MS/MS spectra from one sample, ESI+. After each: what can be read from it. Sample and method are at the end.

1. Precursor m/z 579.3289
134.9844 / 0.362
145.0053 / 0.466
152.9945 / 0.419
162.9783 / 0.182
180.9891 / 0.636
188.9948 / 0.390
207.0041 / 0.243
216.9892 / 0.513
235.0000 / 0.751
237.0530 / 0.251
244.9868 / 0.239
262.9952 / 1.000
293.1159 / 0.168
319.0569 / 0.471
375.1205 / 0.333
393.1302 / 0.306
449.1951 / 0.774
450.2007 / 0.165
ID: Tentative composition C28H52O10P+. Retention 7.0 min.
Assigned peaks: 393.1302 C16H26O9P+; 293.1159 C19H17O3+; 262.9952 C8H8O8P+; 235.0000 C7H8O7P+; 216.9892 C7H6O6P+; 207.0041 C6H8O6P+; 188.9948 C6H6O5P+; 180.9891 C4H6O6P+; 162.9783 C4H4O5P+; 152.9945 C3H6O5P+; 145.0053 C5H6O3P+; 134.9844 C3H4O4P+

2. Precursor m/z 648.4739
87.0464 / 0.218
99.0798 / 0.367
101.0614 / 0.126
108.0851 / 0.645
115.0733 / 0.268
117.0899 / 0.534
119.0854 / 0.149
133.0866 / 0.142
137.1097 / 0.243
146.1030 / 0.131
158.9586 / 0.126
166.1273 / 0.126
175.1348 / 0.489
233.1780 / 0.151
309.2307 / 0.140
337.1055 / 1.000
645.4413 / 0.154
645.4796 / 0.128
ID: Fragments with one fitting formula: 119.0854 C9H11+, 99.0798 C6H11O+. No formula scored well. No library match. Retention 7.7 min.

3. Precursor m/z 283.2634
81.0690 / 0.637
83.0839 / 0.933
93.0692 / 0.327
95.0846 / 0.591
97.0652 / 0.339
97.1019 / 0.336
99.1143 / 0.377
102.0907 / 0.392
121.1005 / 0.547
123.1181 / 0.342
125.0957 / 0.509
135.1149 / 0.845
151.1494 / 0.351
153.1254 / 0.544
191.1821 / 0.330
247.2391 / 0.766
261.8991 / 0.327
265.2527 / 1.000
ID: Composition C18H35O2+; not identified further. A better scan would help confirm this. Retention 7.4 min.

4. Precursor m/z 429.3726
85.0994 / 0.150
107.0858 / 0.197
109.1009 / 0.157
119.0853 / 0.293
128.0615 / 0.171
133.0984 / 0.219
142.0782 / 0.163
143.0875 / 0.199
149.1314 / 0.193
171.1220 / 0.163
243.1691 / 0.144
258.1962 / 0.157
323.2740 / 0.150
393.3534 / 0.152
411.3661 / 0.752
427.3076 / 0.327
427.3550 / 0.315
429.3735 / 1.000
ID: Composition C29H49O2+; not identified further. Retention 7.2 min.

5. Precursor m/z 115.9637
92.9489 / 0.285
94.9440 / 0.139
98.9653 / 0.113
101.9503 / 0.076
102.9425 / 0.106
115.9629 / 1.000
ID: Reads as inorganic or metal-containing ion. Retention 7.4 min.

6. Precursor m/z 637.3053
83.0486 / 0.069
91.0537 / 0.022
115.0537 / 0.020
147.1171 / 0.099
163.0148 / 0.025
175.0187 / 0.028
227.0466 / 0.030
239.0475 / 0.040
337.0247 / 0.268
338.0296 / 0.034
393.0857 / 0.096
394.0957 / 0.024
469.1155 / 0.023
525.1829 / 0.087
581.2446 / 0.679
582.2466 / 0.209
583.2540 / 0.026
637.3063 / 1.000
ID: Tentative composition C33H51O8P2+. Retention 7.1 min.

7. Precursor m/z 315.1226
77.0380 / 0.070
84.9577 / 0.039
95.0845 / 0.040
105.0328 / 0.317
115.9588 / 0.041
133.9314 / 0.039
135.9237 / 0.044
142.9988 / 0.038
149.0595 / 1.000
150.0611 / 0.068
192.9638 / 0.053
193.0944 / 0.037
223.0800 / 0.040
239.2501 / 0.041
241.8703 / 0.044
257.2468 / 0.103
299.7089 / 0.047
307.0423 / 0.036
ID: [M+H]+ of C18H18O5; a weak lead is Diethylene glycol dibenzoate, O=C(OCCOCCOC(=O)c1ccccc1)c1ccccc1 or something close to it. A better scan would help confirm this. Retention 7.3 min.
Candidates for C18H18O5 [M+H]+, with the chance of each: Diethylene glycol dibenzoate, O=C(OCCOCCOC(=O)c1ccccc1)c1ccccc1: 0.42; something else: 0.58
Assigned peaks: 149.0595 C9H9O2+; 105.0328 C7H5O+; 95.0845 C7H11+; 77.0380 C6H5+

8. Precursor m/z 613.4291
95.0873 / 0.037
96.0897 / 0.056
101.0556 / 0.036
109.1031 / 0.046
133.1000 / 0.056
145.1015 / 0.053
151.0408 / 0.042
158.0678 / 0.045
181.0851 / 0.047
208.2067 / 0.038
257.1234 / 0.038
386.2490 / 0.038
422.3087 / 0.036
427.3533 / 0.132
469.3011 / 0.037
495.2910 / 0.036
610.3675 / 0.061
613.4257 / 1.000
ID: Fragments with one fitting formula: 145.1015 C11H13+. No formula scored well. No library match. Retention 7.3 min.

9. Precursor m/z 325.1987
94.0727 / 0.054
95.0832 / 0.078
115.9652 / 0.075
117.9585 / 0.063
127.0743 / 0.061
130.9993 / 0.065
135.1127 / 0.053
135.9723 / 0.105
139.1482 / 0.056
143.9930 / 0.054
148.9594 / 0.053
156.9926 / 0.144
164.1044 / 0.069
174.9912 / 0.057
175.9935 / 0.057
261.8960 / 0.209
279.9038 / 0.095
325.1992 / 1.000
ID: Fragments with one fitting formula: 139.1482 C10H19+, 135.1127 C5H15N2O2+. No formula scored well. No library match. Retention 7.2 min.

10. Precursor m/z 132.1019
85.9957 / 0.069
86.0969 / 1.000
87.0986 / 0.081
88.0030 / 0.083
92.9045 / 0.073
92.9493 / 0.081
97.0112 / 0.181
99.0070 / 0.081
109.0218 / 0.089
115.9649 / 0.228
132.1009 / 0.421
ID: [M+H]+ of C6H13NO2; a weak lead is Leucine, CC(C)CC(N)C(=O)O or something close to it. Likely class: Carboxylic acids and derivatives. Retention 7.3 min.
Candidates for C6H13NO2 [M+H]+, with the chance of each: Leucine, CC(C)CC(N)C(=O)O: 0.51; Isoleucine, CCC(C)C(N)C(=O)O: 0.07; something else: 0.42
Assigned peaks: 86.0969 C5H12N+ (loss of CH2O2)

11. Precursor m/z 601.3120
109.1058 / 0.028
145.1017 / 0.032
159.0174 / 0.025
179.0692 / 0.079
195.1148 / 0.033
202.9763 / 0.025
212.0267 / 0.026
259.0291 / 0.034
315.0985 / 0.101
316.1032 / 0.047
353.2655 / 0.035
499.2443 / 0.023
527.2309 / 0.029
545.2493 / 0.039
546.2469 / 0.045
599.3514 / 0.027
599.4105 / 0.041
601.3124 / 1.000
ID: Ion C28H51NaO10P+, likely [M+Na]+ of C28H51O10P; structure open. Another ion of the same compound would help confirm this. Retention 7.0 min.
Assigned peaks: 601.3124 C28H51NaO10P+ precursor; 545.2493 C24H43NaO10P+ (loss of C4H8); 499.2443 C25H40O8P+; 353.2655 C19H38NaO4+; 179.0692 C10H11O3+; 159.0174 C4H9NaO3P+; 145.1017 C11H13+

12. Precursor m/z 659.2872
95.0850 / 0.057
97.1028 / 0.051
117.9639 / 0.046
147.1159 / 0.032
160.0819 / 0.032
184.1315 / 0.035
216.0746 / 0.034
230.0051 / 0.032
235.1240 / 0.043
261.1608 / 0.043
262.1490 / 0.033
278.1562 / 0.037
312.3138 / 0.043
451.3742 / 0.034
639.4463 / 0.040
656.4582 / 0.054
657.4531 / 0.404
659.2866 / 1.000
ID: Tentative composition C33H50NaO8P2+. Another ion of the same compound would help confirm this. Retention 7.1 min.

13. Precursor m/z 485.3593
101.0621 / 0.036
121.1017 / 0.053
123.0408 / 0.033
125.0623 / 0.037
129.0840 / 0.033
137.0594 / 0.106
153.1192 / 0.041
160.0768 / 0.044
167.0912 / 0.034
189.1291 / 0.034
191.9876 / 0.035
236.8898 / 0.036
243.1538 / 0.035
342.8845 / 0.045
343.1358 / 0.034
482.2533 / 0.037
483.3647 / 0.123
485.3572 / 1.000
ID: Tentative composition C29H50NaO4+. Another ion of the same compound would help confirm this. Retention 7.5 min.

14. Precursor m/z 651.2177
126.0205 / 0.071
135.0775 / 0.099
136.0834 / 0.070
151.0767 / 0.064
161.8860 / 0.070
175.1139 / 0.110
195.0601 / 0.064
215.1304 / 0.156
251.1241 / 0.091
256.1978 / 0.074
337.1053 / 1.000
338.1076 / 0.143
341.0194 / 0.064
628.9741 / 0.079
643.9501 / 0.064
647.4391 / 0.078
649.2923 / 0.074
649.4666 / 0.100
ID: Tentative composition C36H36NaO10+. A better scan would help confirm this. Retention 7.0 min.
Assigned peaks: 251.1241 C12H20NaO4+; 135.0775 C7H12NaO+

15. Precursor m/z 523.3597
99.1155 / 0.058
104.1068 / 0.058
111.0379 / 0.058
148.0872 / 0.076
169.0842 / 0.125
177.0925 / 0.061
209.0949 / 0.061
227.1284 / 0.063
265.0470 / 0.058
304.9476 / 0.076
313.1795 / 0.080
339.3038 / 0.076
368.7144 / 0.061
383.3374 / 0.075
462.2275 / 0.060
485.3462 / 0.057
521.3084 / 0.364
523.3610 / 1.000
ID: Tentative composition C28H52NaO7+. A better scan would help confirm this. Retention 7.5 min.

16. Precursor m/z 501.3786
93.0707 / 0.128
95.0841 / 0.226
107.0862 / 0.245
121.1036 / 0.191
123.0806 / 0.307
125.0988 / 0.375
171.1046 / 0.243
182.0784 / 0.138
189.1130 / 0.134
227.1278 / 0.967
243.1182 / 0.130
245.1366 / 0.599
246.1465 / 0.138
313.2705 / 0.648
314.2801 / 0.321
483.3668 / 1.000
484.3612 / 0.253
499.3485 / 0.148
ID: Composition C28H53O7+; not identified further. A better scan would help confirm this. Retention 7.4 min.

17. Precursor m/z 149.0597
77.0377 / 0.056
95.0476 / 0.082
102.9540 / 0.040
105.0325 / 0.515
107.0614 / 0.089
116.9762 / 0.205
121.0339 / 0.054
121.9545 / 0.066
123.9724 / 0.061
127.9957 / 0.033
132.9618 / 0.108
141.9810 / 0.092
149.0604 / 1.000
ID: Ion C9H9O2+, likely [M+H]+ of C9H8O2; structure open. Retention 7.4 min.

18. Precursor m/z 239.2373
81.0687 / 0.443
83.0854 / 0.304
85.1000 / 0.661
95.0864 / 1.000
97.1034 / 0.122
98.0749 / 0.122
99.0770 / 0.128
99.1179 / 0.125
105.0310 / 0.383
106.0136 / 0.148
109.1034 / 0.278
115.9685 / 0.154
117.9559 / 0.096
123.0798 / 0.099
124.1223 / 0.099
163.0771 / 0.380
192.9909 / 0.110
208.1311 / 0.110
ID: Tentative composition C16H31O+. Retention 7.2 min.

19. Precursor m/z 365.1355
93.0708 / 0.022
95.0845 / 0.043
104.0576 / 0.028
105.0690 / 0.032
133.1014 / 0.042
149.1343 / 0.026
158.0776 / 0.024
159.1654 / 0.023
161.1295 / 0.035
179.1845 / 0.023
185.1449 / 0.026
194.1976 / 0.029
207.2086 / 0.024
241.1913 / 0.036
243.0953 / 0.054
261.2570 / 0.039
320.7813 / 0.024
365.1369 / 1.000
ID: Tentative composition C20H22NaO5+. A better scan would help confirm this. Retention 7.6 min.

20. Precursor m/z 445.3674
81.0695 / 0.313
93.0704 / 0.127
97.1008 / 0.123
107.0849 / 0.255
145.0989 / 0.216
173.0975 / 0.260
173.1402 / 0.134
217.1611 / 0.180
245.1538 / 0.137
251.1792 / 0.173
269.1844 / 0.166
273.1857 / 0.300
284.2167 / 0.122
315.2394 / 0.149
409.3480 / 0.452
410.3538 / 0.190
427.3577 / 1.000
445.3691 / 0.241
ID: Composition C29H49O3+; not identified further. Retention 7.4 min.

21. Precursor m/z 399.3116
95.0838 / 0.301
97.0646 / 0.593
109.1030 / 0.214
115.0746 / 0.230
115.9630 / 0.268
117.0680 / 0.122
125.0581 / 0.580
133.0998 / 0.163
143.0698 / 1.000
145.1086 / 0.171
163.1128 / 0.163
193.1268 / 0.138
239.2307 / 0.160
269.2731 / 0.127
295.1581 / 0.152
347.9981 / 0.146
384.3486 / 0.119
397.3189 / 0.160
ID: Tentative composition C23H43O5+. A better scan would help confirm this. Much of the strong signal is not assigned to this ion. Retention 7.4 min.

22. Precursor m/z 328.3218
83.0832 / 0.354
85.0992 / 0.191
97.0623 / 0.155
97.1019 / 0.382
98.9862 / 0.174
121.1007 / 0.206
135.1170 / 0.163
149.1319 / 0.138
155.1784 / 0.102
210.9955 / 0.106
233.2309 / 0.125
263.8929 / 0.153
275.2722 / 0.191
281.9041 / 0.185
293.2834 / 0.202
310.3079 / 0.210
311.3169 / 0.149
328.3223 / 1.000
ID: Composition C20H42NO2+; not identified further. Retention 7.5 min.

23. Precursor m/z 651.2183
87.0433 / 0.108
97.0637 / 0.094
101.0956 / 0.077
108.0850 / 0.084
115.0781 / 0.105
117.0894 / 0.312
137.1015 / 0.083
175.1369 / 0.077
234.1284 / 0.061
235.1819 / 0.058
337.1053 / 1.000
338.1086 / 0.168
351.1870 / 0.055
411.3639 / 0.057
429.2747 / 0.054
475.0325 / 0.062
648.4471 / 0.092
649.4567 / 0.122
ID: Tentative composition C36H36NaO10+. A better scan would help confirm this. Retention 7.6 min.
Assigned peaks: 101.0956 C6H13O+; 97.0637 C6H9O+; 87.0433 C4H7O2+

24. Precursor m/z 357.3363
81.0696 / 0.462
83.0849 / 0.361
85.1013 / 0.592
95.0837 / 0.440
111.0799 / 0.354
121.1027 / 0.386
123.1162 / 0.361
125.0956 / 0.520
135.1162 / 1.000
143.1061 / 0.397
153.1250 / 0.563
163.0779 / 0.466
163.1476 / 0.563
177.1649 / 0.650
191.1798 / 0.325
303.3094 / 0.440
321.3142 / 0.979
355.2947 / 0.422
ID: Composition C22H45O3+; not identified further. Retention 7.3 min.

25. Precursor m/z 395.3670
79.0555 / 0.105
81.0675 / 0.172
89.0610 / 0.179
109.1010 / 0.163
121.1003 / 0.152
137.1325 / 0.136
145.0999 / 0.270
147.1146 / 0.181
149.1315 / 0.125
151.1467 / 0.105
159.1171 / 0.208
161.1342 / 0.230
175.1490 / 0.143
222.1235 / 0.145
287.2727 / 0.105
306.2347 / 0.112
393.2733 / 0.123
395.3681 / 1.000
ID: Tentative composition C29H47+. A better scan would help confirm this. Retention 7.5 min.

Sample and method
Sample origin: Homo sapiens
Mass spectrometer: maXis
This injection: material: stool; recent antibiotic use: <12 months; extract: ethanol extraction
Data set: CMI - UVA Fecal Metabolomics 10.11.2018
